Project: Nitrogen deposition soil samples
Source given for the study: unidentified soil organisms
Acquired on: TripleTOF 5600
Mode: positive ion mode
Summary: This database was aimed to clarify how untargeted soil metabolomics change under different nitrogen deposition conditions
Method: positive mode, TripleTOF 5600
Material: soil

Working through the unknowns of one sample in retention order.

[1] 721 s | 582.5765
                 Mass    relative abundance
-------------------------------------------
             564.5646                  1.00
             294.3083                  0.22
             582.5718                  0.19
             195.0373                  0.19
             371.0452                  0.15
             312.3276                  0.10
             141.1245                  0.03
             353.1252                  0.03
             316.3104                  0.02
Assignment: Ion formula probably C37H76NO3+. A better scan would help confirm this.

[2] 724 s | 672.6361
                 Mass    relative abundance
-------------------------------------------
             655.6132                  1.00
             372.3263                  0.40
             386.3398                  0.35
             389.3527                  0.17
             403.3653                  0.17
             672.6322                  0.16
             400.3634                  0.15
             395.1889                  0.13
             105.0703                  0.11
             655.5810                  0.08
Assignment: Likely inorganic or metal-containing ion. A better scan would help confirm this.

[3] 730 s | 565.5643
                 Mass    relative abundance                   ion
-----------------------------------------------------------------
             565.5616                  1.00 C36H73N2O2+ precursor
             310.3074                  0.86           C20H40NO+
             282.2776                  0.74           C18H36NO+
             327.3351                  0.40          C20H43N2O+
             281.2921                  0.21
             309.3252                  0.15           C20H41N2+
             265.2545                  0.13            C18H33O+
             309.3378                  0.13
             283.2617                  0.12           C18H35O2+
             299.2968                  0.11           C19H39O2+
Assignment: Likely N-[2-(hexadecanoylamino)ethyl]octadecanamide, CCCCCCCCCCCCCCCCCC(=O)NCCNC(=O)CCCCCCCCCCCCCCC or a close isomer (C36H72N2O2, [M+H]+).
Structure candidates for C36H72N2O2 [M+H]+, most likely first: N-[2-(hexadecanoylamino)ethyl]octadecanamide, CCCCCCCCCCCCCCCCCC(=O)NCCNC(=O)CCCCCCCCCCCCCCC (70%) | none of these (30%)

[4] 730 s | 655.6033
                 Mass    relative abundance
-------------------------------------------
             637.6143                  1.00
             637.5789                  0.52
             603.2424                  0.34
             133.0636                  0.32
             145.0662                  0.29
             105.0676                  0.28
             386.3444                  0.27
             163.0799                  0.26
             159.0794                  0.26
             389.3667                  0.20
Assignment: Ion formula probably C40H80NO5+. The selected precursor is its M+1 isotope peak.

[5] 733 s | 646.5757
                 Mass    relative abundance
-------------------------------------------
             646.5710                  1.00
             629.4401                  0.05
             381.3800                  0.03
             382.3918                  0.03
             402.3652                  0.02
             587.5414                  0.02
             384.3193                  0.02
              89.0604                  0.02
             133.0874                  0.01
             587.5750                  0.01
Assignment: The ion is C39H77NNaO4+. Another ion of the same compound would help confirm this.

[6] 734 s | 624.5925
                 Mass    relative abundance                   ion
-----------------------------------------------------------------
             606.5833                  1.00 C39H76NO3+ (loss of H2O)
             624.5922                  0.41 C39H78NO4+ precursor
             352.3557                  0.14           C23H46NO+
             607.5851                  0.06
             334.3517                  0.06
             606.4370                  0.05
             272.2609                  0.04
             334.3381                  0.04
             588.5580                  0.04
             374.2329                  0.04
Assignment: A weak lead: Cer 39:1;O3, C39H77NO4, [M+H]+.

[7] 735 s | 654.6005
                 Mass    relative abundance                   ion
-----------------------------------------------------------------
             636.5903                  1.00 C40H78NO4+ (loss of H2O)
             654.6005                  0.78 C40H80NO5+ precursor
             618.5862                  0.22 C40H76NO3+ (loss of 2 H2O)
             280.2646                  0.14           C18H34NO+
             262.2534                  0.12            C18H32N+
             298.2740                  0.08          C18H36NO2+
             163.0742                  0.04           C10H11O2+
             356.3532                  0.04          C22H46NO2+
             133.0655                  0.03
             245.2263                  0.03
Assignment: A weak lead: Cer 40:1;O4, C40H79NO5, [M+H]+.

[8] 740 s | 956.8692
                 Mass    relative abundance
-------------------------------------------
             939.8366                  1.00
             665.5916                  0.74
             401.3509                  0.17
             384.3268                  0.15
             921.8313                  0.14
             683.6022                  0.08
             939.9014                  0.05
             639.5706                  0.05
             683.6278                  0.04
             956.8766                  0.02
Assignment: Mass differences fit NH3 to 939.8366, H2O + NH3 to 921.8313. Formula: undetermined. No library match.

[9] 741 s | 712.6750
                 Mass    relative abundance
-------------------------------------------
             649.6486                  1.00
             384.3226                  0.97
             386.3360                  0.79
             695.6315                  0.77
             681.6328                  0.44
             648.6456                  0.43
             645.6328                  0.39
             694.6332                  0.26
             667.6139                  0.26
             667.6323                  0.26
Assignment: Mass differences fit CH5N to 681.6328, C2H7N to 667.6139. Formula: undetermined. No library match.

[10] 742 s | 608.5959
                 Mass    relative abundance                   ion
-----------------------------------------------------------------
             590.5883                  1.00 C39H76NO2+ (loss of H2O)
             608.5958                  0.44 C39H78NO3+ precursor
             352.3561                  0.19           C23H46NO+
             334.3436                  0.17            C23H44N+
             370.3579                  0.13
             256.2610                  0.09           C16H34NO+
             572.5853                  0.07
             563.4764                  0.07
             563.4431                  0.06
             318.2719                  0.05
Assignment: A weak lead: Cer 39:1;O2, C39H77NO3, [M+H]+.

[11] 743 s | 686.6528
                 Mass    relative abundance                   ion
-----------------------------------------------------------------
             386.3394                  1.00           C26H44NO+
             669.6237                  0.87 C44H81N2O2+ (loss of NH3)
             403.3655                  0.44          C26H47N2O+
             387.3426                  0.13
             105.0699                  0.10               C8H9+
             668.6100                  0.10
             404.3669                  0.04
             385.3301                  0.04
             402.3488                  0.04
             384.3216                  0.03
Assignment: Ion C44H84N3O2+, likely [M+NH4]+ of C44H80N2O2; structure open.
Structure candidates for C44H80N2O2 [M+NH4]+, most likely first: CCCCCCCCCCCCCCCCCC(=O)NCc1cccc(CNC(=O)CCCCCCCCCCCCCCCCC)c1 (48%) | CCCCCCCCCCCCCCCCCC(=O)NCc1ccc(CNC(=O)CCCCCCCCCCCCCCCCC)cc1 (3%) | none of these (49%)

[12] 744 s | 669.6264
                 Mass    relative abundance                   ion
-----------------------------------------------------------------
             386.3419                  1.00           C26H44NO+
             669.6251                  0.63 C44H81N2O2+ precursor
             403.3682                  0.29          C26H47N2O+
             105.0705                  0.11               C8H9+
             122.0981                  0.02
             387.3459                  0.01
Assignment: [M+H]+ of C44H80N2O2; a weak lead is CCCCCCCCCCCCCCCCCC(=O)NCc1cccc(CNC(=O)CCCCCCCCCCCCCCCCC)c1 or something close to it.
Structure candidates for C44H80N2O2 [M+H]+, most likely first: CCCCCCCCCCCCCCCCCC(=O)NCc1cccc(CNC(=O)CCCCCCCCCCCCCCCCC)c1 (61%) | none of these (39%)

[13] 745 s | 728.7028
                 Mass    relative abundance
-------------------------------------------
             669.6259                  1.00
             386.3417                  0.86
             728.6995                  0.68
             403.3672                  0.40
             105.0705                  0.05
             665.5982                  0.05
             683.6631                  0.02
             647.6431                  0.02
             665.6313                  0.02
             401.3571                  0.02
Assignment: Mass differences fit C3H9N to 669.6259. Formula candidates: C47H90N3O2+ (score 0.14, explains 84%). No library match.

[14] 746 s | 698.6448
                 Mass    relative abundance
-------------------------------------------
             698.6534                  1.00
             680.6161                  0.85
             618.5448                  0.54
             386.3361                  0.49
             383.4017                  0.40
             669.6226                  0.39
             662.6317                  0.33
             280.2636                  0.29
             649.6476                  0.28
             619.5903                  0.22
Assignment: Formula: undetermined. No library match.

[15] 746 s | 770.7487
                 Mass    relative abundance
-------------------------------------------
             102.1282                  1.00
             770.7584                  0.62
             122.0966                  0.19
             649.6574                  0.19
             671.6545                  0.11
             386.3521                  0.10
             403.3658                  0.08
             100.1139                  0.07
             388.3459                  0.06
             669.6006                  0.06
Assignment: By mass alone: 122.0966 C8H12N+, 102.1282 C6H16N+. Formula: undetermined. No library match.
